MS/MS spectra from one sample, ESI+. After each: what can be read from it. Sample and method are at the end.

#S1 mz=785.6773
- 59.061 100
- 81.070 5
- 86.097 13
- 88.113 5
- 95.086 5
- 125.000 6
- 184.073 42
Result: Low-mass fragments fit 86.097 C5H12N+, 81.070 C6H9+, 59.061 C2H7N2+. Observed at 701 s.

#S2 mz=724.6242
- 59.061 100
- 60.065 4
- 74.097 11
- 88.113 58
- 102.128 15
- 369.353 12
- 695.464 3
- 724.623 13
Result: Tentative composition C47H82NO4+. A better scan would help confirm this. Observed at 690 s.

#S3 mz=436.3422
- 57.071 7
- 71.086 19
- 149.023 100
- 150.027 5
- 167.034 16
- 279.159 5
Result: Ion C26H46NO4+, likely [M+NH4]+ of C26H42O4; structure open. Class: Benzene and substituted derivatives. Observed at 691 s.
Ranked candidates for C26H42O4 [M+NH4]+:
Dinonyl phthalate, CCCCCCCCCOC(=O)c1ccccc1C(=O)OCCCCCCCCC: 0.11
Octyl decyl phthalate, CCCCCCCCCCOC(=O)c1ccccc1C(=O)OCCCCCCCC: 0.05
1-O-heptyl 2-O-undecyl benzene-1,2-dicarboxylate, CCCCCCCCCCCOC(=O)c1ccccc1C(=O)OCCCCCCC: 0.04
bis(2-ethylheptyl) benzene-1,2-dicarboxylate, CCCCCC(CC)COC(=O)c1ccccc1C(=O)OCC(CC)CCCCC: 0.03
not listed: 0.77
Peaks:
279.159: C16H23O4+
167.034: C8H7O4+
149.023: C8H5O3+
71.086: C5H11+
57.071: C4H9+

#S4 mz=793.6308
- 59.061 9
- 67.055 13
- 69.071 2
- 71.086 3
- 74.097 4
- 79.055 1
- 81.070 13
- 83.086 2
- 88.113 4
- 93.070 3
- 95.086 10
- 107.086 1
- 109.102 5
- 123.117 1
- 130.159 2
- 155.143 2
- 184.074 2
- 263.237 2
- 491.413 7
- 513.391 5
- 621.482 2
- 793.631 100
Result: Ion C49H86NaO6+, likely [M+Na]+ of C49H86O6; structure open. Observed at 713 s.
Peaks:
793.631: C49H86NaO6+ precursor
513.391: C31H54NaO4+
491.413: C31H55O4+
184.074: C9H12O4+•
155.143: C10H19O+
123.117: C9H15+
109.102: C8H13+
107.086: C8H11+
95.086: C7H11+
93.070: C7H9+
83.086: C6H11+
81.070: C6H9+
79.055: C6H7+
71.086: C5H11+
69.071: C5H9+
67.055: C5H7+

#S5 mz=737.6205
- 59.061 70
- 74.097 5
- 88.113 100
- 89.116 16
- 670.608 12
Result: Tentative composition C47H81N2O4+. This ion alone may not settle the call. Observed at 690 s.
Peaks:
88.113: C5H14N+
74.097: C4H12N+
59.061: C2H7N2+

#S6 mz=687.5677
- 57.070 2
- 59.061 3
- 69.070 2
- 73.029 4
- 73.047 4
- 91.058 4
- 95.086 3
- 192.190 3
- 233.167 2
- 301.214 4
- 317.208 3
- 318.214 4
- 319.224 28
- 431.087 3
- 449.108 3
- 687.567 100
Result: Probably CE 18:2;O, C45H76O3, as [M+Na]+. Observed at 708 s.
Peaks:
687.567: C45H76NaO3+ precursor
319.224: C18H32NaO3+
317.208: C18H30NaO3+
301.214: C18H30NaO2+
95.086: C7H11+
73.029: C3H5O2+
69.070: C5H9+
57.070: C4H9+

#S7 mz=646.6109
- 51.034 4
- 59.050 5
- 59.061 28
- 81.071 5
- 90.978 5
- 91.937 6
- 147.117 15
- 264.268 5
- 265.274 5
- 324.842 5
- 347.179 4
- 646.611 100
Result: The ion is C40H81NNaO3+. This ion alone may not settle the call. Observed at 697 s.

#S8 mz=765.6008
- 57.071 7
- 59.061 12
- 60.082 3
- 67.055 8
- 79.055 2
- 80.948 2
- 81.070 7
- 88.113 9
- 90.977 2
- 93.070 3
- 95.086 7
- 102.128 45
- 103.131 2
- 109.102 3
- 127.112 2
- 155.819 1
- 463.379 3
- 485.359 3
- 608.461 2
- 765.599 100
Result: The ion is C47H82NaO6+. This ion alone may not settle the call. Observed at 696 s.

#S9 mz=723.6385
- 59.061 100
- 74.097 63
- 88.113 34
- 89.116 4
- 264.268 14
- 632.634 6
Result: Tentative composition C47H83N2O3+. This ion alone may not settle the call. Observed at 708 s.
Peaks:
264.268: C18H34N+
88.113: C5H14N+
74.097: C4H12N+
59.061: C2H7N2+

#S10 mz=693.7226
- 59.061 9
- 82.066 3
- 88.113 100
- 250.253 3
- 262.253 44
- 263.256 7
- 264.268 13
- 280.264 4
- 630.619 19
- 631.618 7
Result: Low-mass fragments fit 88.113 C5H14N+, 59.061 C2H7N2+. Ranked ion formulas (unconfirmed): C45H93N2O2+, score 0.40. Observed at 688 s.

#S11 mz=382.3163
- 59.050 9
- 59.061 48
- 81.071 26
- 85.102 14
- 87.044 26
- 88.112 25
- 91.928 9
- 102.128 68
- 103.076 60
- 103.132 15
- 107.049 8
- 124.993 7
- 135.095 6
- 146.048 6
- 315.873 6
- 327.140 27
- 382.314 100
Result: Low-mass fragments fit 102.128 C6H16N+, 88.112 C5H14N+, 87.044 C4H7O2+, 85.102 C6H13+, 81.071 C6H9+, 59.061 C2H7N2+, 59.050 C3H7O+. Ranked ion formulas (unconfirmed): C20H40N5O2+, score 0.20. Observed at 683 s.

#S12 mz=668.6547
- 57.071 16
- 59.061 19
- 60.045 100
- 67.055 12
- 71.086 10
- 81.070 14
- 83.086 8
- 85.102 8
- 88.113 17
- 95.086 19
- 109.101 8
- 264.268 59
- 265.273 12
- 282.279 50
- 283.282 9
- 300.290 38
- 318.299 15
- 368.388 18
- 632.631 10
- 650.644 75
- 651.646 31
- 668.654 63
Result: Probably Cer 42:0;O3, C42H85NO4, as [M+H]+. Observed at 697 s.
Peaks:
668.654: C42H86NO4+ precursor
650.644: C42H84NO3+ (loss of H2O)
368.388: C24H50NO+
300.290: C18H38NO2+
282.279: C18H36NO+
264.268: C18H34N+
109.101: C8H13+
95.086: C7H11+
88.113: C5H14N+
85.102: C6H13+
83.086: C6H11+
81.070: C6H9+
71.086: C5H11+
67.055: C5H7+
60.045: C2H6NO+
57.071: C4H9+

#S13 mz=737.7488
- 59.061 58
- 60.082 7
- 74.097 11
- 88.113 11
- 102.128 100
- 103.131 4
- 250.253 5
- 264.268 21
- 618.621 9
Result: Ranked ion formulas (unconfirmed): C47H97N2O3+, score 0.53. Top candidate: [M+H]+ of C47H96N2O3. If C47H97N2O3+: fragment formulas: 264.268 C18H34N+, 250.253 C17H32N+, 102.128 C6H16N+, 88.113 C5H14N+, 74.097 C4H12N+, 60.082 C3H10N+, 59.061 C2H7N2+. Observed at 699 s.

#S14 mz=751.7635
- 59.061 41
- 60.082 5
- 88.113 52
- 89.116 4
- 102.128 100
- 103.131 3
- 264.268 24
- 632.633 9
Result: Ion C48H99N2O3+, likely [M+NH4]+ of C48H95NO3; structure open. A better scan would help confirm this. Observed at 708 s.
Peaks:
264.268: C18H34N+
102.128: C6H16N+
88.113: C5H14N+
60.082: C3H10N+
59.061: C2H7N2+

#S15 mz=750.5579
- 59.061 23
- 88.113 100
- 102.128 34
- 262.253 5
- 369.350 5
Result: Low-mass fragments fit 102.128 C6H16N+, 88.113 C5H14N+, 59.061 C2H7N2+. Observed at 688 s.

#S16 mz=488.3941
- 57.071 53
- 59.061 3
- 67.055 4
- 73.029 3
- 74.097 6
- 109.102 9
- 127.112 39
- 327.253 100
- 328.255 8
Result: Tentative composition C27H54NO6+. Observed at 682 s.
Peaks:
327.253: C19H35O4+
127.112: C8H15O+
109.102: C8H13+
67.055: C5H7+
57.071: C4H9+

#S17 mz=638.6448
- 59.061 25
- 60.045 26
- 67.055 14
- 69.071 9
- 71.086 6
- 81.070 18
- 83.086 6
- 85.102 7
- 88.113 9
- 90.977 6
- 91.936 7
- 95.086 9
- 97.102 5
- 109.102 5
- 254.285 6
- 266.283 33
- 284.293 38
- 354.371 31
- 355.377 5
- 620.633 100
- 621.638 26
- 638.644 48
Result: A weak lead: Cer 41:0;O2, C41H83NO3, [M+H]+. Observed at 706 s.
Peaks:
638.644: C41H84NO3+ precursor
620.633: C41H82NO2+ (loss of H2O)
266.283: C18H36N+
254.285: C17H36N+
109.102: C8H13+
97.102: C7H13+
95.086: C7H11+
88.113: C5H14N+
85.102: C6H13+
83.086: C6H11+
81.070: C6H9+
71.086: C5H11+
69.071: C5H9+
67.055: C5H7+
60.045: C2H6NO+

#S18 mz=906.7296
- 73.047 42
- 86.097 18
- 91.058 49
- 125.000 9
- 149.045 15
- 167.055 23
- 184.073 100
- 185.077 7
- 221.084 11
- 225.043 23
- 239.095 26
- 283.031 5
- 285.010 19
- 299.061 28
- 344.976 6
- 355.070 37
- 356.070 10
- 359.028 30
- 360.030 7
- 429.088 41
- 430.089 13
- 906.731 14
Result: A weak lead: PC O-46:5, C54H100NO7P, [M+H]+. Observed at 687 s.

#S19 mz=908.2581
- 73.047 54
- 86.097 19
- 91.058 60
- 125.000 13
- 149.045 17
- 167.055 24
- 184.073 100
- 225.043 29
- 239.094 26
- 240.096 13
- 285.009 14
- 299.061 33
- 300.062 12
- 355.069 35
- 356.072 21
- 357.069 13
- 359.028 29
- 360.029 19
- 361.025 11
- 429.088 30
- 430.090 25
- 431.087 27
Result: Reads as siloxane background ion. Observed at 689 s.

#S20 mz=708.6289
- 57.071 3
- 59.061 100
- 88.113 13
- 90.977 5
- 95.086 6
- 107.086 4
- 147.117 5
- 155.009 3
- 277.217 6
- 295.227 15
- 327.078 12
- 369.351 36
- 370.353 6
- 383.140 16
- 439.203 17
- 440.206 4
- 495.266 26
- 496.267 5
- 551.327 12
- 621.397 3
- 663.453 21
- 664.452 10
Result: The ion is C47H82NO3+. A better scan would help confirm this. Much of the strong signal is not assigned to this ion. Observed at 713 s.

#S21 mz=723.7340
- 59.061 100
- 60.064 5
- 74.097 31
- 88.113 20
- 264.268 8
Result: Probably Cer 46:1;O2, C46H91NO3, as [M+NH4]+. Observed at 710 s.
Peaks:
264.268: C18H34N+
88.113: C5H14N+
74.097: C4H12N+
59.061: C2H7N2+

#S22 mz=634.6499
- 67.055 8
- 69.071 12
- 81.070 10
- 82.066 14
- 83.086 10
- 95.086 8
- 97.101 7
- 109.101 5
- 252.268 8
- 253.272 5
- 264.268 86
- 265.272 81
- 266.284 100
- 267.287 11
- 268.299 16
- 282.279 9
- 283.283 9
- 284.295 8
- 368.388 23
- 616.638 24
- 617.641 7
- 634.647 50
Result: Low-mass fragments fit 109.101 C8H13+, 97.101 C7H13+, 95.086 C7H11+, 83.086 C6H11+, 82.066 C5H8N+, 81.070 C6H9+, 69.071 C5H9+, 67.055 C5H7+. Observed at 706 s.

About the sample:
Source: Homo sapiens
Extract: chloroform/methanol (2:1)
Material: plasma
Title: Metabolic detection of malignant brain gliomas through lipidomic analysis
Tags: Malignant brain gliomas, Lipidomics
